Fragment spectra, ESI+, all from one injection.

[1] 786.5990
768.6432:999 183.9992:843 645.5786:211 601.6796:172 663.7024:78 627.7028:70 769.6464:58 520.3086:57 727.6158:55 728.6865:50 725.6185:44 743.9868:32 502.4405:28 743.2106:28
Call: Ion formula probably C44H85NO8P+. Some main peaks are unassigned, so the spectrum may be mixed. RT 40.3 min.

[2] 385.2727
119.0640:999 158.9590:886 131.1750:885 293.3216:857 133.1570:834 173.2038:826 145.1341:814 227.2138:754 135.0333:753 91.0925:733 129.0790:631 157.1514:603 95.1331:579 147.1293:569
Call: Ion formula C25H37O3+; adduct and structure open. This scan alone may not settle the call. Some main peaks are unassigned, so the spectrum may be mixed. RT 40.6 min.

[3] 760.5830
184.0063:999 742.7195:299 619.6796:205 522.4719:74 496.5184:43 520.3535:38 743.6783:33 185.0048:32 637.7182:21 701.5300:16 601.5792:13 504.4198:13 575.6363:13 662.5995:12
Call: Ion formula probably C42H83NO8P+. The call may need more than this one scan. RT 41.1 min.

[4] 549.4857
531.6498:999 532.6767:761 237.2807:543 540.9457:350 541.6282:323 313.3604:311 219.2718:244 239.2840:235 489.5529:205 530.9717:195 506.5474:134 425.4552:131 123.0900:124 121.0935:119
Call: Ion formula C35H65O4+; adduct and structure open. This scan alone may not settle the call. Some main peaks are unassigned, so the spectrum may be mixed. RT 41.5 min.

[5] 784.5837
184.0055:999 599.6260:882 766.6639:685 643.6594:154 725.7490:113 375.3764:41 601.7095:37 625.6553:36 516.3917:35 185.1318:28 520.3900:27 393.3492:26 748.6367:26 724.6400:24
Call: Ion formula probably C44H83NO8P+. RT 41.5 min.

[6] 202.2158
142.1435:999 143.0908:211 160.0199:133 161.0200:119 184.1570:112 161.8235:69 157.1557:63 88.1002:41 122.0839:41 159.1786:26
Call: Ion formula probably C12H28NO+. Some main peaks are unassigned, so the spectrum may be mixed. RT 41.6 min.

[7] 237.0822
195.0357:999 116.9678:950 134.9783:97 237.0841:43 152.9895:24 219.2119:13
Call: Likely calcium adduct ion: CaC8H21O3S+. RT 41.6 min.

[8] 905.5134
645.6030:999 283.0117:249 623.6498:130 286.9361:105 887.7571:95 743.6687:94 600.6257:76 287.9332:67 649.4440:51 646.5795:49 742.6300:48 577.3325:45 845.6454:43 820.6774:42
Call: Ion formula probably C47H79NaO13P+. RT 42.1 min.

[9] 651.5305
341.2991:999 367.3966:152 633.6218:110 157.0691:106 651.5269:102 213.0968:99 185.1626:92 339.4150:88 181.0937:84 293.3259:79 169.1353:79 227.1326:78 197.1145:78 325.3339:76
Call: Ion formula C43H71O4+; adduct and structure open. This scan alone may not settle the call. Some main peaks are unassigned, so the spectrum may be mixed. RT 42.4 min.

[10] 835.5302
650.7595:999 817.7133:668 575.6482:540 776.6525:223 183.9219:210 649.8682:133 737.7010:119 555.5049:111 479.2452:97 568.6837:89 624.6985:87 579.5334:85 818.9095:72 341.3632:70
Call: Ion formula probably C48H76NaO10+. Some main peaks are unassigned, so the spectrum may be mixed. RT 42.5 min.

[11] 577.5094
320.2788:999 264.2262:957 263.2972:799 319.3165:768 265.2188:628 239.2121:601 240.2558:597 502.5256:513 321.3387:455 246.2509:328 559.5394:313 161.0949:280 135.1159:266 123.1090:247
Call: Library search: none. Formula: undetermined. By mass alone: 135.1159 C10H15+. RT 42.6 min.

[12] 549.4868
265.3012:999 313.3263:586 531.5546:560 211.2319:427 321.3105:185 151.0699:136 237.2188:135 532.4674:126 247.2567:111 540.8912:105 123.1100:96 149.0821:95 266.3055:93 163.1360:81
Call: Ion formula C35H65O4+; adduct and structure open. This scan alone may not settle the call. Some main peaks are unassigned, so the spectrum may be mixed. RT 42.8 min.

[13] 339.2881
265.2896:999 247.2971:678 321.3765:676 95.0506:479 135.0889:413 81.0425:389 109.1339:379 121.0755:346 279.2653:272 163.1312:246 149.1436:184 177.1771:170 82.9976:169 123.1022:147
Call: Ion formula probably C21H39O3+. Some main peaks are unassigned, so the spectrum may be mixed. RT 44.4 min.

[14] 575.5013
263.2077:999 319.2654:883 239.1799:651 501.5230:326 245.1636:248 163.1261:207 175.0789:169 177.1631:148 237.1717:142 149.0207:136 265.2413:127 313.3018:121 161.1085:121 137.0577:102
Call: Ion formula C37H67O4+; adduct and structure open. This scan alone may not settle the call. Some main peaks are unassigned, so the spectrum may be mixed. RT 44.9 min.

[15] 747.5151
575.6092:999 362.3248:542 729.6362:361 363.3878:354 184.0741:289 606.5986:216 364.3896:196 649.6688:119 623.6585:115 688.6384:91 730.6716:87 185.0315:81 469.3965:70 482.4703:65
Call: Ion formula probably C40H76O10P+. This ion alone may not settle the call. Some main peaks are unassigned, so the spectrum may be mixed. RT 45.4 min.

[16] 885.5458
283.0188:999 625.5160:377 284.0228:288 341.3037:270[C21H41O3+] 341.2471:246[C23H33O2+] 285.0235:224 184.0731:219[C9H12O4+•] 603.5263:159 285.2222:151[C20H29O+] 267.2088:119 339.2899:106[C21H39O3+] 313.2746:58[C19H37O3+] 254.0786:55 277.8120:54
Call: Ion formula C47H82O13P+; adduct and structure open. RT 45.6 min.

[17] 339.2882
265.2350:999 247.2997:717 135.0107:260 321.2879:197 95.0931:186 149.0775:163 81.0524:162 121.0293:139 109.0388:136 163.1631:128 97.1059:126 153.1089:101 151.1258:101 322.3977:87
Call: Ion formula C21H39O3+; adduct and structure open. This scan alone may not settle the call. Some main peaks are unassigned, so the spectrum may be mixed. RT 46.4 min.

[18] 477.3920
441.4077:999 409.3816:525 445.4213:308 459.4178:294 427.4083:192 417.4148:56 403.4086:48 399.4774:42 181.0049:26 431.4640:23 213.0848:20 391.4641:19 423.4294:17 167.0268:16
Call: Ion formula C30H53O4+; adduct and structure open. This scan alone may not settle the call. Some main peaks are unassigned, so the spectrum may be mixed. RT 46.6 min.

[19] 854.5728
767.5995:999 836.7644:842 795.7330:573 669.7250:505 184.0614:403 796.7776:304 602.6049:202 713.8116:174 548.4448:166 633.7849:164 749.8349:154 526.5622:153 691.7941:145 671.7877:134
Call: Ion formula probably C43H85NO13P+. This ion alone may not settle the call. Some main peaks are unassigned, so the spectrum may be mixed. RT 47.1 min.

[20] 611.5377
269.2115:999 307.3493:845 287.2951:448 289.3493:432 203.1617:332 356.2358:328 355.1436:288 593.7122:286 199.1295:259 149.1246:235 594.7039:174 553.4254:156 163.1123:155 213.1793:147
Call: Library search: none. Formula: undetermined. By mass alone: 163.1123 C11H15O+. RT 47.2 min.

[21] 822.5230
184.0730:999[C5H15NO4P+] 222.0135:586 637.5184:232 639.4960:116 120.9659:93 601.5178:86[C39H69O4+] 327.2894:66[C20H39O3+] 623.5009:56 95.0852:37 681.5041:34 124.0366:32 763.4854:23 124.9997:22 195.0022:20
Call: C45H77NO10P+; most likely C45H76NO10P as [M+H]+. No structure assigned. RT 47.2 min.

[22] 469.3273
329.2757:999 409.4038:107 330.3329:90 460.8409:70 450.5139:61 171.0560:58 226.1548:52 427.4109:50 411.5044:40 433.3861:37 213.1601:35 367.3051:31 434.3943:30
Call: Ion formula probably C28H46NaO4+. This ion alone may not settle the call. RT 47.4 min.

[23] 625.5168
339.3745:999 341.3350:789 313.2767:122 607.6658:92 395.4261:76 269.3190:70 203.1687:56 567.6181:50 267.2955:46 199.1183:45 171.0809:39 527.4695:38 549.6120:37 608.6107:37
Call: Ion formula probably C41H69O4+. This scan alone may not settle the call. Some main peaks are unassigned, so the spectrum may be mixed. RT 47.8 min.

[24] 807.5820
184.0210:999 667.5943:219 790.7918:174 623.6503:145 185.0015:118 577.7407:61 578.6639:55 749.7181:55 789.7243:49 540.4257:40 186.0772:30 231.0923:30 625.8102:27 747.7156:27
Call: Ion formula probably C42H84N2O10P+. This ion alone may not settle the call. RT 48.4 min.

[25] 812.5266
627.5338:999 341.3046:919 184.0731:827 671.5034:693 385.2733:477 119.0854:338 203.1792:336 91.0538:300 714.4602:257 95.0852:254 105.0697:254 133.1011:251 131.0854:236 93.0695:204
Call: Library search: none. Formula: undetermined. By mass alone: 133.1011 C10H13+, 131.0854 C10H11+, 119.0854 C9H11+, 105.0697 C8H9+, 95.0852 C7H11+, 93.0695 C7H9+, 91.0538 C7H7+. Often a marker: 91.0538 (benzyl or tropylium); isomers are possible. RT 49.7 min.

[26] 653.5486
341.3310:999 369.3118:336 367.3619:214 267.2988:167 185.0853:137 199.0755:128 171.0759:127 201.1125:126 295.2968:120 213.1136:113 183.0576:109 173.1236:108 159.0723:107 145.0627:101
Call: Ion formula C43H73O4+; adduct and structure open. This scan alone may not settle the call. Some main peaks are unassigned, so the spectrum may be mixed. RT 51.1 min.

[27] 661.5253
520.5082:999[C34H66NO2+] 502.4979:745[C34H64NO+] 264.2683:352[C18H34N+] 280.2632:99[C18H34NO+] 600.4747:60[C34H67NO5P+] 184.0734:20 121.1012:12 247.2415:12 256.2632:12 643.5148:12
Call: Likely the lipid PE-Cer 34:1;O2 (C36H73N2O6P, [M+H]+). RT 51.3 min.

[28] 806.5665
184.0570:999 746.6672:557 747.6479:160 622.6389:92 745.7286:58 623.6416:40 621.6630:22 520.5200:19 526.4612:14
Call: Ion formula probably C46H81NO8P+. RT 51.7 min.

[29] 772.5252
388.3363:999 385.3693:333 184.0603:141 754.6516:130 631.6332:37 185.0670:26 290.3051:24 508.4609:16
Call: Ion formula C45H75NO7P+; adduct and structure open. This scan alone may not settle the call. RT 52.5 min.

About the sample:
Organism or sample type: Papio anubis
Acquired on: LTQ Orbitrap Velos (Thermo Scientific)
Material: fetal cardiac tissue
Title: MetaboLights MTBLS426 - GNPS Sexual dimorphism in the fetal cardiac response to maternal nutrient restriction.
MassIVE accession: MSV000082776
